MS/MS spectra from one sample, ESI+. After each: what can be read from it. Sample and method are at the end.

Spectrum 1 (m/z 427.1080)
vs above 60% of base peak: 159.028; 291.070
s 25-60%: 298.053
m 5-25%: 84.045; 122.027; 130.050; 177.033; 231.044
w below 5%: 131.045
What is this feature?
By mass alone: 130.050 C5H8NO3+, 84.045 C4H6NO+. Retention time: 0.4 min.

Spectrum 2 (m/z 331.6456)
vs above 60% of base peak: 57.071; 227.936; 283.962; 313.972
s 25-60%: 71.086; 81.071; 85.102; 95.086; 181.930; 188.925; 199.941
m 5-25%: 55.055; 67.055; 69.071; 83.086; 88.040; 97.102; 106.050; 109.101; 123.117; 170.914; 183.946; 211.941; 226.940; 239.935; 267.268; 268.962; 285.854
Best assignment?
By mass alone: 123.117 C9H15+, 109.101 C8H13+, 106.050 C3H8NO3+, 97.102 C7H13+, 95.086 C7H11+, 88.040 C3H6NO2+, 85.102 C6H13+, 83.086 C6H11+, 81.071 C6H9+, 71.086 C5H11+, 69.071 C5H9+, 67.055 C5H7+, 57.071 C4H9+, 55.055 C4H7+. Retention time: 5.9 min.

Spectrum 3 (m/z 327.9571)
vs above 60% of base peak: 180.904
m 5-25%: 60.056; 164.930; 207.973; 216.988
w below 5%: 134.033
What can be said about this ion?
Reads as inorganic or metal-containing ion. (p = 0.80). Retention time: 0.3 min.

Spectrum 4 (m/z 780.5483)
vs above 60% of base peak: 86.097 [C5H12N+]; 146.982 [C2H5NaO4P+]
s 25-60%: 67.055 [C5H7+]; 70.066 [C4H8N+]; 81.071 [C6H9+]; 95.086 [C7H11+]; 184.074; 389.304 [C23H42NaO3+]; 597.486; 721.477; 780.550 [precursor]
m 5-25%: 55.055 [C4H7+]; 56.050 [C3H6N+]; 57.071 [C4H9+]; 69.071 [C5H9+]; 71.074; 71.086 [C5H11+]; 72.081 [C4H10N+]; 79.055 [C6H7+]; 83.086 [C6H11+]; 84.081 [C5H10N+]; 91.055 [C7H7+]; 93.070 [C7H9+]; 105.071 [C8H9+]; 107.086 [C8H11+]; 109.102 [C8H13+]; 129.102; 392.294
Annotation?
Likely formula C42H80NO8P ([M+Na]+, ion C42H80NNaO8P+). (p = 0.88). Retention time: 5.7 min.

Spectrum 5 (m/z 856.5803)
vs above 60% of base peak: 86.097 [C5H12N+]; 673.516
s 25-60%: 146.982 [C2H5NaO4P+]; 305.980; 797.507
m 5-25%: 67.055 [C5H7+]; 71.074; 71.086 [C5H11+]; 79.055 [C6H7+]; 81.071 [C6H9+]; 91.055 [C7H7+]; 93.070 [C7H9+]; 95.049 [C6H7O+]; 95.086 [C7H11+]; 104.107 [C5H14NO+]; 105.070 [C8H9+]; 109.102 [C8H13+]; 117.070 [C9H9+]; 124.938; 142.948; 184.073; 207.999 [C3H8NNaO6P+]; 465.236; 485.204; 769.478 [C43H71NaO8P+ (C5H13N lost)]
w below 5%: 102.092 [C5H12NO+]; 119.086 [C9H11+]
What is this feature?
Likely formula C48H84NO8P ([M+Na]+, ion C48H84NNaO8P+). (p = 0.89). Retention time: 5.5 min.

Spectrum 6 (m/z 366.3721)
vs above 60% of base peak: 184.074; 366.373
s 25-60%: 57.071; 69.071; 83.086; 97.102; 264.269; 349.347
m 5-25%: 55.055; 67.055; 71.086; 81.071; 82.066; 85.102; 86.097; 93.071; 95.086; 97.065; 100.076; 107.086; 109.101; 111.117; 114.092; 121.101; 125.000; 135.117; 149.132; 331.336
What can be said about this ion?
Precursor loses NH3 to 349.347, H2O + NH3 to 331.336. By mass alone: 149.132 C11H17+, 135.117 C10H15+, 121.101 C9H13+, 114.092 C6H12NO+, 111.117 C8H15+, 109.101 C8H13+, 107.086 C8H11+, 100.076 C5H10NO+, 97.102 C7H13+, 97.065 C6H9O+, 95.086 C7H11+, 93.071 C7H9+, 86.097 C5H12N+, 85.102 C6H13+, 83.086 C6H11+, 82.066 C5H8N+, 81.071 C6H9+, 71.086 C5H11+, 69.071 C5H9+, 67.055 C5H7+, 57.071 C4H9+, 55.055 C4H7+. Retention time: 3.8 min.

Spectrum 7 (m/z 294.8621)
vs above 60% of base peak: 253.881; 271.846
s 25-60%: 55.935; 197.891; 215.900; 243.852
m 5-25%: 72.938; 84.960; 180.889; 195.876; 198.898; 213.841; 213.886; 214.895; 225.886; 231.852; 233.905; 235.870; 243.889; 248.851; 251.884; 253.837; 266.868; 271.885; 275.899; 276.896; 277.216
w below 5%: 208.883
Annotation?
Reads as inorganic or metal-containing ion. (p = 0.80). Retention time: 6.8 min.

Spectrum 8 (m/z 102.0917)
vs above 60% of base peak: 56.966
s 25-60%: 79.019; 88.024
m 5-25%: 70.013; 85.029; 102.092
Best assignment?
Tentative composition C5H12NO+. The call may need more than this one scan. Much of the strong signal is not assigned to this ion. Retention time: 7.5 min.

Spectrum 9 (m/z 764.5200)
vs above 60% of base peak: 184.074 [C5H15NO4P+]; 623.504
s 25-60%: 67.055 [C5H7+]; 86.097 [C5H12N+]; 91.055 [C7H7+]
m 5-25%: 55.055 [C4H7+]; 57.071 [C4H9+]; 60.082 [C3H10N+]; 69.071 [C5H9+]; 71.086 [C5H11+]; 79.055 [C6H7+]; 81.071 [C6H9+]; 83.086 [C6H11+]; 93.071 [C7H9+]; 95.086 [C7H11+]; 105.070 [C8H9+]; 109.102 [C8H13+]; 117.070 [C9H9+]; 119.086 [C9H11+]; 125.000 [C2H6O4P+]; 131.086 [C10H11+]; 185.077; 186.078; 337.274 [C21H37O3+]
w below 5%: 85.102 [C6H13+]; 87.100; 98.985 [H4O4P+]; 107.086 [C8H11+]
Which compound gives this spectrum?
Tentative composition C43H75NO8P+. (p = 0.76). Retention time: 3.7 min.

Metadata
Species: Mus musculus
Instrument: Q Exactive Plus
Treatment: uninfected control
Extract: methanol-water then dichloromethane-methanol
Material: lung tissue
Method: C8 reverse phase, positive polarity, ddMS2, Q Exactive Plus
Health: healthy
Latitude and longitude as deposited: 35.19 N, 97.44 W
Dataset: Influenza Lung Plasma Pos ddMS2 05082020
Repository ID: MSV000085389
